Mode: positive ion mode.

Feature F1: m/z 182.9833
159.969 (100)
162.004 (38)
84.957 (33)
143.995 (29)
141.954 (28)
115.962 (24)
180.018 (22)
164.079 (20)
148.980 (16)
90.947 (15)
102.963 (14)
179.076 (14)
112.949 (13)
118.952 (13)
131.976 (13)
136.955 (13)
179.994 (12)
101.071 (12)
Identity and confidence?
Reads as inorganic or metal-containing ion. A better scan would help confirm this. RT = 12.5 min

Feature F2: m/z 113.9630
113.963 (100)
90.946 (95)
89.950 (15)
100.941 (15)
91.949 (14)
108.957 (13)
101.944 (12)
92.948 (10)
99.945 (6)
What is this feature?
Reads as inorganic or metal-containing ion. RT = 12.5 min

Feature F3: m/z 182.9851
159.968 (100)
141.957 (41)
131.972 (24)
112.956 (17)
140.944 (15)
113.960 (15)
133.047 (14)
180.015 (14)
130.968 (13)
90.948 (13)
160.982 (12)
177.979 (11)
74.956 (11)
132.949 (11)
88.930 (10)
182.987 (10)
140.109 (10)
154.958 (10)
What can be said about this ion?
Reads as inorganic or metal-containing ion. A better scan would help confirm this. RT = 12.5 min

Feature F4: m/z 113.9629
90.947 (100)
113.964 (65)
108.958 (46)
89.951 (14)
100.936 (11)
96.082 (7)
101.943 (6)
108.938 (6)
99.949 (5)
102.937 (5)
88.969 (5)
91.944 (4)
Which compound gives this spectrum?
Probably not a sample metabolite as such: iron adduct ion, FeC2H4NO+. A better scan would help confirm this. RT = 12.5 min

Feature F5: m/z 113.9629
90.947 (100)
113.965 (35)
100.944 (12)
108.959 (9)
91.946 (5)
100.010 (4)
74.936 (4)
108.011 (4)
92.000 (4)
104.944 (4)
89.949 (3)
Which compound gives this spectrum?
Probably not a sample metabolite as such: iron adduct ion, FeC2H4NO+. A better scan would help confirm this. RT = 12.5 min

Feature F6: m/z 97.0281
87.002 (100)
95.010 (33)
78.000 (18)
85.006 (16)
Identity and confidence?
Tentative composition C5H5O2+. A better scan would help confirm this. RT = 12.6 min

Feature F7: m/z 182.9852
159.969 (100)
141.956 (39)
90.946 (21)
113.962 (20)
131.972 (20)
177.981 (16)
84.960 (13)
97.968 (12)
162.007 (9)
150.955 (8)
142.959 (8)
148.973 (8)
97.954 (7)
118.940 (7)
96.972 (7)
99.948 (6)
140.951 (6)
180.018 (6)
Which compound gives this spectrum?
Reads as inorganic or metal-containing ion. RT = 12.6 min

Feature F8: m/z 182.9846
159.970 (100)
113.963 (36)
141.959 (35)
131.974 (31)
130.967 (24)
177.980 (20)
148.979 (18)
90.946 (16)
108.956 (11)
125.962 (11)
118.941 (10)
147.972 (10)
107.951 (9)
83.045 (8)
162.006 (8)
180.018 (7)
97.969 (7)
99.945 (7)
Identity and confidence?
Reads as inorganic or metal-containing ion. A better scan would help confirm this. RT = 12.6 min

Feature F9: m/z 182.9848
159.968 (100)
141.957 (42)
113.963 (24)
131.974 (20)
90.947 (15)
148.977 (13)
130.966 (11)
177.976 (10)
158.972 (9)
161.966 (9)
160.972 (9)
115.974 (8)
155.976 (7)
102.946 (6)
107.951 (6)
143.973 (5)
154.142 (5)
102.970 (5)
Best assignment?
Reads as inorganic or metal-containing ion. RT = 12.6 min

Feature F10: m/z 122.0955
105.069 (100) C8H9+ loss of NH3
122.097 (9) precursor
90.947 (5)
106.067 (4)
113.964 (4)
97.035 (3)
108.024 (3)
114.074 (2)
105.138 (2)
115.963 (2)
106.962 (2)
105.012 (2)
91.943 (1)
What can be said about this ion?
The ion is C8H12N+. A better scan would help confirm this. RT = 12.6 min

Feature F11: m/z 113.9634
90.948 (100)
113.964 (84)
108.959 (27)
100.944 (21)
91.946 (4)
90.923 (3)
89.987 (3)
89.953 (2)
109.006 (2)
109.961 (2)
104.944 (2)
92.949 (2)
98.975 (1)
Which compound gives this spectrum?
Reads as inorganic or metal-containing ion. RT = 12.6 min

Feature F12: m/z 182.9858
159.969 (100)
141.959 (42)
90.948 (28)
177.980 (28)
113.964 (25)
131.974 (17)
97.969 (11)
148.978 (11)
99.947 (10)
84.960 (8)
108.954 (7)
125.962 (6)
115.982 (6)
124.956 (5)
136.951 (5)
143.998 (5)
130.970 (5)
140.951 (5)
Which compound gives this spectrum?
Reads as inorganic or metal-containing ion. RT = 12.6 min

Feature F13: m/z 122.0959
105.070 (100) C8H9+ loss of NH3
122.098 (25) precursor
99.946 (14)
79.053 (8) C6H7+ loss of C2H5N
117.956 (8)
113.964 (6)
105.038 (3)
108.927 (3)
88.015 (3)
100.943 (3)
116.979 (3)
98.938 (2)
108.962 (2)
90.958 (2)
91.945 (2)
What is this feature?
The ion is C8H12N+. Class: Benzene and substituted derivatives. A better scan would help confirm this. RT = 12.6 min

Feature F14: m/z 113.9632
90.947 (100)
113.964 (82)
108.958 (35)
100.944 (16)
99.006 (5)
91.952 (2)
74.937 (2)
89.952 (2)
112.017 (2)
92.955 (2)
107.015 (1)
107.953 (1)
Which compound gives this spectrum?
Reads as inorganic or metal-containing ion. RT = 12.7 min

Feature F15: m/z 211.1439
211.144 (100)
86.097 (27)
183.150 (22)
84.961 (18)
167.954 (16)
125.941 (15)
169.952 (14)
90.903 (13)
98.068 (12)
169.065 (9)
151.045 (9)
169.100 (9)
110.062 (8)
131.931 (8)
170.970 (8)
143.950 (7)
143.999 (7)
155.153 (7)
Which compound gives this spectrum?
Tentative composition C11H19N2O2+. RT = 12.7 min

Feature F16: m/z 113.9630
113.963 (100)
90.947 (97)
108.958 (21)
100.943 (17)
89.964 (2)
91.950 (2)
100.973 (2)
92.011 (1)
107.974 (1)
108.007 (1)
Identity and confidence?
Probably not a sample metabolite as such: iron adduct ion, FeC2H4NO+. A better scan would help confirm this. RT = 12.7 min

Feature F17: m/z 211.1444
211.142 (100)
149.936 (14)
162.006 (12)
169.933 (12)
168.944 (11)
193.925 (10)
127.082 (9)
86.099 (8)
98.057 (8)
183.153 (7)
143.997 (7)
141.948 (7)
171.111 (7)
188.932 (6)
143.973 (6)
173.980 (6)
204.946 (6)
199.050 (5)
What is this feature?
The ion is C11H19N2O2+. A better scan would help confirm this. RT = 12.7 min

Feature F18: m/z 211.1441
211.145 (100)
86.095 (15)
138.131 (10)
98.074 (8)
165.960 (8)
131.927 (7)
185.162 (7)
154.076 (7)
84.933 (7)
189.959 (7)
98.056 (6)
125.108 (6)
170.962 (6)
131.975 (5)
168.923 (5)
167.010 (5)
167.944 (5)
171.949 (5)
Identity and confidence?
Tentative composition C11H19N2O2+. RT = 12.7 min

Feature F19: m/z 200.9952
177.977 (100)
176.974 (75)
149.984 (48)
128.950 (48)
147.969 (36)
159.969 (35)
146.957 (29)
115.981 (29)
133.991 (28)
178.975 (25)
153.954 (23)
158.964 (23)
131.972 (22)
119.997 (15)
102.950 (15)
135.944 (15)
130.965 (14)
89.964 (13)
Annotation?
Reads as inorganic or metal-containing ion. RT = 12.7 min

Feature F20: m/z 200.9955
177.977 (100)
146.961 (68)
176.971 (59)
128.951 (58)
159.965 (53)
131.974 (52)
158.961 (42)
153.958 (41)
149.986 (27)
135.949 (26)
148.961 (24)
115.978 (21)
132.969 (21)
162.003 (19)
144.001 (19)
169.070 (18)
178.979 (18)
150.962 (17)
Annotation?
Reads as inorganic or metal-containing ion. RT = 12.7 min

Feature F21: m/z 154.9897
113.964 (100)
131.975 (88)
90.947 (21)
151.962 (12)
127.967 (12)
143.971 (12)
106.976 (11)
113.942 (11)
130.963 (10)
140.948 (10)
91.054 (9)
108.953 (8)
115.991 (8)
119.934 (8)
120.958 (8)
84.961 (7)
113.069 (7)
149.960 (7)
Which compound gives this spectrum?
Reads as inorganic or metal-containing ion. RT = 12.7 min

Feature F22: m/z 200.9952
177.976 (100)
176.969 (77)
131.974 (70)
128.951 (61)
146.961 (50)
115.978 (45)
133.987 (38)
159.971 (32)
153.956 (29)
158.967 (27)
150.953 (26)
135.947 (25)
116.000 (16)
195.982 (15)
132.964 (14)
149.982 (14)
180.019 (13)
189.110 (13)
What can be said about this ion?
Reads as inorganic or metal-containing ion. RT = 12.7 min

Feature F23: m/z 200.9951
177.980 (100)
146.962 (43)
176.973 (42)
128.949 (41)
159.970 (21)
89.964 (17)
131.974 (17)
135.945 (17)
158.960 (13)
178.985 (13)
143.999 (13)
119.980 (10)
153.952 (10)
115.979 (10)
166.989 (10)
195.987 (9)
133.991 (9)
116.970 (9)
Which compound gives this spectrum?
Reads as inorganic or metal-containing ion. RT = 12.7 min

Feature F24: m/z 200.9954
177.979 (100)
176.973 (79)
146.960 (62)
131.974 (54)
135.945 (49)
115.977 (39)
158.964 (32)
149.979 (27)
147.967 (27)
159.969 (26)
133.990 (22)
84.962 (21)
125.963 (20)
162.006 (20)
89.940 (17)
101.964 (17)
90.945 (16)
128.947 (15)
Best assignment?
Reads as inorganic or metal-containing ion. RT = 12.8 min

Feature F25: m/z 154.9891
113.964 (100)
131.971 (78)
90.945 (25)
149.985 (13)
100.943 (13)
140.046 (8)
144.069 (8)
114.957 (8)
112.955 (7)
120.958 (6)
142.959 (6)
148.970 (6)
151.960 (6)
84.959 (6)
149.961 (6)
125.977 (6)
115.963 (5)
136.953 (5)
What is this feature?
Reads as inorganic or metal-containing ion. RT = 12.8 min

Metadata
Source given for the study: Escherichia coli
Acquired on: maXis 4G
Study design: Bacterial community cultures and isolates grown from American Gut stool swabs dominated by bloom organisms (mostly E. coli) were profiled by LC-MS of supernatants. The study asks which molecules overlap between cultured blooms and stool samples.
Medium: tryptic soy broth
Material: culture supernatant
Extract: solid-phase extraction, methanol eluate
Dataset: AMG Bloom Attack
Repository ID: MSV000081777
